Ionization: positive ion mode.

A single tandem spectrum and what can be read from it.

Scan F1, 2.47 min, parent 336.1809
123.0409  47 / 145.0650  340 C10H9O+ loss of C8H17NO4 / 146.0673  59 / 160.0851  44 / 162.0678  225 C10H10O2+• / 163.0760  103 C10H11O2+ loss of C8H15NO3 / 177.0913  999 C11H13O2+ loss of C7H13NO3 / 178.0937  97 / 207.0648  48 C11H11O4+ loss of C7H15NO / 219.1021  46 C13H15O3+ loss of C5H11NO2
Annotation: Best ion formula, uncertain: C18H26NO5+.
